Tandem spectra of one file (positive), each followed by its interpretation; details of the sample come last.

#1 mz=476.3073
mz:459.283 int:51
mz:440.238 int:25
mz:360.196 int:72
mz:332.200 int:41
mz:263.139 int:53
mz:261.127 int:117
mz:249.072 int:27
mz:244.100 int:249
mz:233.132 int:98 [C18H17+]
mz:221.139 int:47 [C10H21O5+]
mz:217.155 int:59
mz:216.106 int:52
mz:199.180 int:46
mz:197.129 int:28
mz:185.092 int:26
mz:181.110 int:140 [C10H15NO2+•]
mz:177.112 int:329 [C8H17O4+]
mz:169.134 int:34
mz:156.077 int:23
mz:136.076 int:34
mz:134.089 int:35
mz:133.086 int:999 [C6H13O3+]
mz:132.102 int:33
mz:131.070 int:46 [C6H11O3+]
mz:130.086 int:375
mz:129.102 int:50
mz:120.081 int:59
mz:116.071 int:51
Assignment: Ion formula probably C20H46NO11+. Confidence 0.74. RT = 2.6 min

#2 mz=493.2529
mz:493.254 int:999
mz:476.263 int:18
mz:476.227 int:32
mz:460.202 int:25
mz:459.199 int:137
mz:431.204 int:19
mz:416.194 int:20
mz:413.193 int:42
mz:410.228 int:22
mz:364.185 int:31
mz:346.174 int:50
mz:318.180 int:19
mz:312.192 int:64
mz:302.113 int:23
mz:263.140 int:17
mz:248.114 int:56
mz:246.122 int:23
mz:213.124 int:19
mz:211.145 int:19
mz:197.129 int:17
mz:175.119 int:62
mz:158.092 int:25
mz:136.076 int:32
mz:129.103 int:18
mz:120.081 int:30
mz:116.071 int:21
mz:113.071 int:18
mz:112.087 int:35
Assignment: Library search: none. Formula: undetermined. Losses from the precursor: NH3 to 476.227. Fragments with one fitting formula: 158.092 C6H12N3O2+, 136.076 C8H10NO+, 129.103 C6H13N2O+, 120.081 C8H10N+, 116.071 C5H10NO2+, 113.071 C5H9N2O+, 112.087 C5H10N3+. RT = 2.4 min

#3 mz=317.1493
mz:317.150 int:999 [C17H21N2O4+ precursor]
mz:300.072 int:26
mz:299.139 int:13 [C17H19N2O3+]
mz:299.074 int:9
mz:298.071 int:15
mz:277.155 int:46
mz:276.171 int:88
mz:274.119 int:14
mz:271.202 int:34
mz:270.088 int:15
mz:259.144 int:102 [C15H19N2O2+]
mz:258.160 int:8
mz:255.078 int:15
mz:254.066 int:65
mz:249.160 int:11
mz:228.123 int:9
mz:200.128 int:15
mz:159.121 int:9
mz:159.102 int:11 [C8H15O3+]
mz:158.118 int:264 [C8H16NO2+]
mz:158.081 int:10
mz:136.076 int:25 [C8H10NO+]
mz:132.102 int:18 [C6H14NO2+]
mz:130.065 int:35 [C9H8N+]
mz:129.102 int:13 [C6H13N2O+]
mz:120.081 int:13 [C8H10N+]
mz:116.071 int:8
mz:112.112 int:19 [C7H14N+]
Assignment: Ion formula probably C17H21N2O4+. Confidence 0.72. RT = 2.4 min

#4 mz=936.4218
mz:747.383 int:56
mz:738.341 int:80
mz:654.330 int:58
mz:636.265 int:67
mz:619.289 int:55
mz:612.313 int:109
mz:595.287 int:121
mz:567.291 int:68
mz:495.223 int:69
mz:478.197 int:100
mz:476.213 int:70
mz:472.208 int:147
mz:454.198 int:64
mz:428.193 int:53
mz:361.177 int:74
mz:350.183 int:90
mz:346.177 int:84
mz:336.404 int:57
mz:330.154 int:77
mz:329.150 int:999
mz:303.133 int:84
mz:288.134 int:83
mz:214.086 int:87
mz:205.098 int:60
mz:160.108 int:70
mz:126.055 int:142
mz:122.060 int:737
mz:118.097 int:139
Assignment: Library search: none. Formula: undetermined. Fragments with one fitting formula: 160.108 C6H14N3O2+, 126.055 C6H8NO2+, 122.060 C7H8NO+, 118.097 C4H12N3O+. RT = 2.5 min

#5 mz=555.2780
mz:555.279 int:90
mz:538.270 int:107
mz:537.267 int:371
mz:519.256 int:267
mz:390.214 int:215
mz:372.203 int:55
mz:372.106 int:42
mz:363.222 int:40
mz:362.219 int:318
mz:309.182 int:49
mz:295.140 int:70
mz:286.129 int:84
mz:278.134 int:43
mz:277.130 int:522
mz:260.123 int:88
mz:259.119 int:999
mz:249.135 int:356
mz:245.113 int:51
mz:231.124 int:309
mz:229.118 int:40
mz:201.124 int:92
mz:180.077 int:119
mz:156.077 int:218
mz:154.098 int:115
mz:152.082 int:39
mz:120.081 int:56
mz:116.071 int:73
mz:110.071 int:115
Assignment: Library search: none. Formula candidates: C24H39N6O9+ (96% of fragment height). Losses from the precursor: H2O to 537.267, 2 H2O to 519.256. Fragments with one fitting formula: 156.077 C6H10N3O2+, 154.098 C7H12N3O+, 120.081 C8H10N+, 116.071 C5H10NO2+, 110.071 C5H8N3+. RT = 2.3 min

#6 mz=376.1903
mz:376.189 int:75 [C16H30N3O5S+ precursor]
mz:359.154 int:62
mz:358.150 int:639
mz:340.140 int:72
mz:314.160 int:97
mz:312.145 int:63
mz:284.113 int:70
mz:268.155 int:48 [C14H22NO4+]
mz:261.127 int:352 [C11H21N2O3S+]
mz:259.082 int:94
mz:256.118 int:347 [C12H18NO5+]
mz:255.134 int:77 [C12H19N2O4+]
mz:239.111 int:48
mz:238.108 int:640 [C12H16NO4+]
mz:234.136 int:51
mz:233.132 int:844 [C10H21N2O2S+]
mz:220.097 int:114
mz:194.118 int:172 [C11H16NO2+]
mz:192.123 int:49 [C8H18NO4+]
mz:174.113 int:138 [C8H16NO3+]
mz:172.097 int:243 [C8H14NO3+]
mz:167.034 int:63 [C8H7O4+]
mz:148.043 int:40 [C5H10NO2S+]
mz:144.102 int:392 [C7H14NO2+]
mz:139.039 int:103 [C7H7O3+]
mz:120.081 int:126 [C8H10N+]
mz:116.071 int:999 [C5H10NO2+]
mz:103.039 int:130 [C4H7O3+]
Assignment: Ion formula probably C16H30N3O5S+. Confidence 0.56. RT = 2.3 min

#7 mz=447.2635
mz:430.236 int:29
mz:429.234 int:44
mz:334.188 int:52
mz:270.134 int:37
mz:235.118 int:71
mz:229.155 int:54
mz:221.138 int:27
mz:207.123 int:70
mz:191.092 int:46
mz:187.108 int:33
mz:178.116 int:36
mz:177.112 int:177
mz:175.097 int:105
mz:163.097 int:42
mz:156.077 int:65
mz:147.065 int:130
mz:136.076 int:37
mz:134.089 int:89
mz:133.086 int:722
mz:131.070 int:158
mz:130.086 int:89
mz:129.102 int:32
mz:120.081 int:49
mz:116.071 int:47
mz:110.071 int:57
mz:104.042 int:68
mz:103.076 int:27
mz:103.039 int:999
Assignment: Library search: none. Formula candidates: C20H39N4O5S+ (81% of fragment height). If right, neutral C20H38N4O5S, [M+H]+. Assuming C20H39N4O5S+: assigned ions: 229.155 C11H21N2O3+, 207.123 C9H19O5+, 191.092 C8H15O5+, 175.097 C8H15O4+, 163.097 C7H15O4+, 156.077 C6H10N3O2+, 147.065 C6H11O4+, 131.070 C6H11O3+, 130.086 C6H12NO2+, 120.081 C8H10N+, 116.071 C5H10NO2+, 110.071 C5H8N3+, 103.039 C4H7O3+. RT = 2.5 min

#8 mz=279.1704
mz:279.171 int:303 [C15H23N2O3+ precursor]
mz:262.111 int:114
mz:262.071 int:63
mz:261.124 int:33
mz:261.087 int:20
mz:239.089 int:40
mz:234.113 int:29
mz:234.076 int:64
mz:233.165 int:85 [C14H21N2O+]
mz:233.093 int:25
mz:232.144 int:25
mz:218.081 int:20
mz:216.105 int:42
mz:167.090 int:44
mz:166.086 int:999 [C9H12NO2+]
mz:166.047 int:55
mz:152.057 int:987
mz:149.023 int:83 [C8H5O3+]
mz:146.100 int:29
mz:144.102 int:22
mz:132.102 int:28
mz:130.086 int:21
mz:128.107 int:28
mz:120.081 int:410 [C8H10N+]
mz:116.071 int:52 [C5H10NO2+]
mz:115.076 int:37
Assignment: Ion C15H23N2O3+, likely [M+H]+ of C15H22N2O3; structure open. Class: Carboxylic acids and derivatives. Confidence 0.84. RT = 2.4 min

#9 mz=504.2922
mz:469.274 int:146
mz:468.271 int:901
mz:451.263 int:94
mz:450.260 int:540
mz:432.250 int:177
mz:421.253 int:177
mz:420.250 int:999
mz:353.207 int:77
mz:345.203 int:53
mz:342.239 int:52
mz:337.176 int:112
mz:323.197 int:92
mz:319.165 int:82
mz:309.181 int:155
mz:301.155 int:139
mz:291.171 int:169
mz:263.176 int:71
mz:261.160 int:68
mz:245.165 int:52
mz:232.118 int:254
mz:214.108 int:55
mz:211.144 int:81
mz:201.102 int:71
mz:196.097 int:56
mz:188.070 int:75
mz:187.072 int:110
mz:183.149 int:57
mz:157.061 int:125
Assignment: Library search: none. Formula: undetermined. Losses from the precursor: 2 H2O to 468.271, 3 H2O to 450.260. Fragments with one fitting formula: 157.061 C6H9N2O3+. RT = 2.5 min

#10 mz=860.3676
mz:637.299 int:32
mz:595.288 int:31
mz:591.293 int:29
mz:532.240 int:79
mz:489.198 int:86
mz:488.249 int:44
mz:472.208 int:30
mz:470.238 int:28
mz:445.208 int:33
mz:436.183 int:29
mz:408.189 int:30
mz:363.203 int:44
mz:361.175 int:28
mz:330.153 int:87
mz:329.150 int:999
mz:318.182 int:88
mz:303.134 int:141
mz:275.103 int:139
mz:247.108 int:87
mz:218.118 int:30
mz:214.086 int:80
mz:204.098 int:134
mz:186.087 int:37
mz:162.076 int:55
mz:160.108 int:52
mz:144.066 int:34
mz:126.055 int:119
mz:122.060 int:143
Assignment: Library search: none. Formula: undetermined. Fragments with one fitting formula: 162.076 C6H12NO4+, 160.108 C6H14N3O2+, 126.055 C6H8NO2+, 122.060 C7H8NO+. RT = 2.6 min

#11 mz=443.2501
mz:425.241 int:207 [C20H33N4O6+]
mz:326.114 int:349
mz:324.192 int:199 [C16H26N3O4+]
mz:298.119 int:699
mz:296.197 int:397 [C15H26N3O3+]
mz:264.123 int:779 [C14H18NO4+]
mz:236.128 int:184 [C13H18NO3+]
mz:233.150 int:939 [C10H21N2O4+]
mz:232.118 int:440 [C10H18NO5+]
mz:221.092 int:191 [C11H13N2O3+]
mz:215.139 int:626 [C10H19N2O3+]
mz:214.108 int:793 [C10H16NO4+]
mz:211.144 int:191 [C11H19N2O2+]
mz:211.108 int:468 [C10H15N2O3+]
mz:203.082 int:501 [C11H11N2O2+]
mz:189.087 int:172 [C7H13N2O4+]
mz:186.113 int:876 [C9H16NO3+]
mz:183.113 int:608 [C9H15N2O2+]
mz:175.119 int:212 [C6H15N4O2+]
mz:168.102 int:204 [C9H14NO2+]
mz:162.076 int:183 [C6H12NO4+]
mz:152.071 int:243 [C8H10NO2+]
mz:144.066 int:221 [C6H10NO3+]
mz:136.076 int:321 [C8H10NO+]
mz:132.102 int:527 [C6H14NO2+]
mz:130.087 int:311 [C6H12NO2+]
mz:120.066 int:999 [C4H10NO3+]
mz:102.055 int:239 [C4H8NO2+]
Assignment: Ion formula probably C20H35N4O7+. Confidence 0.81. RT = 2.4 min

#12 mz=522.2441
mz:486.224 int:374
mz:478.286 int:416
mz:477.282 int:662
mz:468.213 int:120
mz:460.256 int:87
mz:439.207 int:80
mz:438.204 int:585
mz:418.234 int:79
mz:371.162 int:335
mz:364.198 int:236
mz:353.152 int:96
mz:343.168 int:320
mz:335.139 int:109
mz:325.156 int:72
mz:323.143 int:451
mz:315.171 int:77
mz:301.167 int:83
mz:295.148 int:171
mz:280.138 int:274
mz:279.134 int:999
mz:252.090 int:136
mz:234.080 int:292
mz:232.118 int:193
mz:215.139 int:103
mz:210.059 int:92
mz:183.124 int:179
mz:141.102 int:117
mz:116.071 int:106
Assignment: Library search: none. Formula: undetermined. Losses from the precursor: 2 H2O to 486.224, 3 H2O to 468.213. Fragments with one fitting formula: 141.102 C7H13N2O+, 116.071 C5H10NO2+. RT = 2.5 min

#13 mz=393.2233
mz:375.213 int:130 [C17H31N2O7+]
mz:358.206 int:52
mz:357.202 int:426 [C17H29N2O6+]
mz:340.195 int:26
mz:339.192 int:230 [C17H27N2O5+]
mz:329.080 int:91
mz:321.181 int:30
mz:311.197 int:33
mz:311.069 int:50
mz:310.184 int:90
mz:309.181 int:999 [C16H25N2O4+]
mz:281.113 int:32
mz:263.176 int:28
mz:244.118 int:21
mz:231.171 int:147 [C11H23N2O3+]
mz:230.139 int:59 [C11H20NO4+]
mz:229.119 int:22
mz:226.108 int:27
mz:212.128 int:26
mz:210.113 int:38
mz:201.123 int:33
mz:196.133 int:50 [C11H18NO2+]
mz:196.097 int:129 [C10H14NO3+]
mz:166.086 int:22
mz:164.107 int:40
mz:120.081 int:30
Assignment: Ion formula probably C17H33N2O8+. Confidence 0.67. RT = 2.4 min

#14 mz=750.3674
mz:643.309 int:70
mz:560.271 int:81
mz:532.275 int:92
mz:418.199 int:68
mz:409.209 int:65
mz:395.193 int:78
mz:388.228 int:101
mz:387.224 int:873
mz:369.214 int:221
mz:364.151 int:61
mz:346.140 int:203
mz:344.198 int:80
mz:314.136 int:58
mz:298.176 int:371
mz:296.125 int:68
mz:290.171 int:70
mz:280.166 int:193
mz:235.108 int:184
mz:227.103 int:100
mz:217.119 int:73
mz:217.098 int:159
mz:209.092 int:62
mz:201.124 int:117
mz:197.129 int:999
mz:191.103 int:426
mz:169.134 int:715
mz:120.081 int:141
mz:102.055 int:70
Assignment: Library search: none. Formula: undetermined. Fragments with one fitting formula: 169.134 C9H17N2O+, 120.081 C8H10N+, 102.055 C4H8NO2+. RT = 2.4 min

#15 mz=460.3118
mz:415.254 int:112
mz:329.150 int:55
mz:285.150 int:95
mz:284.148 int:114 [C12H20N4O4+•]
mz:257.129 int:171
mz:233.150 int:105 [C10H21N2O4+]
mz:233.113 int:113 [C9H17N2O5+]
mz:229.119 int:100 [C10H17N2O4+]
mz:216.087 int:186 [C9H14NO5+]
mz:215.139 int:999 [C10H19N2O3+]
mz:201.124 int:147 [C9H17N2O3+]
mz:197.129 int:54 [C10H17N2O2+]
mz:188.092 int:125 [C8H14NO4+]
mz:183.092 int:61 [C12H11N2+]
mz:177.112 int:217
mz:142.086 int:76 [C7H12NO2+]
mz:137.079 int:90
mz:136.076 int:157 [C8H10NO+]
mz:133.086 int:624
mz:132.102 int:83 [C6H14NO2+]
mz:130.065 int:68 [C9H8N+]
mz:129.103 int:107 [C6H13N2O+]
mz:122.060 int:83 [C7H8NO+]
mz:121.084 int:65
mz:120.081 int:174 [C8H10N+]
mz:116.071 int:110 [C5H10NO2+]
mz:110.071 int:75 [C5H8N3+]
mz:101.071 int:63 [C4H9N2O+]
Assignment: Ion C21H42N5O6+, likely [M+H]+ of C21H41N5O6; structure open. This scan alone may not settle the call. Confidence 0.76. RT = 2.4 min

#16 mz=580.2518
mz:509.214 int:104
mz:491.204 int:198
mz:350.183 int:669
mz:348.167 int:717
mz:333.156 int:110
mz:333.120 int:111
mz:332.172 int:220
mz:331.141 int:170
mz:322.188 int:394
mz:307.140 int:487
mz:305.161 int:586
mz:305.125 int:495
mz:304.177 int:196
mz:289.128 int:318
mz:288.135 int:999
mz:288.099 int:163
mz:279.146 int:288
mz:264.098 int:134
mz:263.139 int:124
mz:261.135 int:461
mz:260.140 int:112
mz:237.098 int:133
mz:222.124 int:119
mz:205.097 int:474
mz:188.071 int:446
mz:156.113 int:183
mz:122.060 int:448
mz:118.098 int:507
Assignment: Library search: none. Formula: undetermined. Fragments with one fitting formula: 156.113 C7H14N3O+, 122.060 C7H8NO+, 118.098 C4H12N3O+. RT = 2.5 min

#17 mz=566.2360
mz:477.190 int:200 [C24H25N6O5+]
mz:366.178 int:134 [C16H24N5O5+]
mz:363.098 int:206 [C20H15N2O5+]
mz:362.147 int:151 [C16H20N5O5+]
mz:336.167 int:535 [C15H22N5O4+]
mz:334.151 int:999 [C15H20N5O4+]
mz:318.156 int:310
mz:317.125 int:156 [C15H17N4O4+]
mz:308.172 int:459
mz:298.115 int:313 [C11H16N5O5+]
mz:291.145 int:402
mz:291.109 int:695 [C13H15N4O4+]
mz:290.161 int:177
mz:280.104 int:219 [C11H14N5O4+]
mz:275.113 int:213
mz:274.119 int:755 [C14H16N3O3+]
mz:265.130 int:391 [C12H17N4O3+]
mz:247.119 int:317 [C12H15N4O2+]
mz:231.077 int:127 [C12H11N2O3+]
mz:223.083 int:197 [C9H11N4O3+]
mz:208.108 int:169 [C10H14N3O2+]
mz:205.097 int:355 [C11H13N2O2+]
mz:191.081 int:164 [C10H11N2O2+]
mz:188.071 int:622 [C11H10NO2+]
mz:159.092 int:206 [C10H11N2+]
mz:142.098 int:181 [C6H12N3O+]
mz:122.060 int:360 [C7H8NO+]
mz:120.081 int:135 [C8H10N+]
Assignment: Ion formula probably C27H32N7O7+. Confidence 0.65. RT = 2.5 min.
Ranked candidates for C27H31N7O7 [M+H]+: NC(N)=NCc1ccc(C(=O)NCCC(=O)NC(CC(=O)O)C(=O)NC(Cc2c[nH]c3ccccc23)C(=O)O)cc1: 0.13; something else: 0.87

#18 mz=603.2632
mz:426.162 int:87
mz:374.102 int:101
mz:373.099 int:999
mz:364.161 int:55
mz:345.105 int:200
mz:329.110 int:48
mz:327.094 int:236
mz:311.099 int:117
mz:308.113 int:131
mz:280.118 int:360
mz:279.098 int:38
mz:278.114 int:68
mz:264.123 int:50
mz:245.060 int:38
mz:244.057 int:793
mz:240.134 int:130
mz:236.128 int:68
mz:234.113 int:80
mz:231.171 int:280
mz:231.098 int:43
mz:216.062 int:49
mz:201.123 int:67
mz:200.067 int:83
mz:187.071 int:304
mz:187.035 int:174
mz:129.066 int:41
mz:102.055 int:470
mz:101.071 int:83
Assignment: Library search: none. Formula: undetermined. Fragments with one fitting formula: 102.055 C4H8NO2+, 101.071 C4H9N2O+. RT = 2.6 min

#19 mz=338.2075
mz:338.208 int:67 [C17H28N3O4+ precursor]
mz:241.155 int:131 [C12H21N2O3+]
mz:224.148 int:54
mz:223.144 int:833 [C12H19N2O2+]
mz:196.153 int:46
mz:195.149 int:744 [C11H19N2O+]
mz:168.158 int:52
mz:167.154 int:999 [C10H19N2+]
mz:144.102 int:20
mz:130.065 int:33
mz:128.071 int:147 [C6H10NO2+]
Assignment: Ion C17H28N3O4+, likely [M+H]+ of C17H27N3O4; structure open. Confidence 0.89. RT = 2.5 min

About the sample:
Source: Tumebacillus sp. BK434
Mass spectrometer: Q Exactive
This injection: method: C18 reverse phase, positive mode, Q Exactive; extract: methanol-water (1:1); medium: R2A; strain: Tumebacillus sp. BK434; material: culture supernatant
Title: Populus trees 153 microbial isolates
Tags: Populus tree, Plant-microbiome
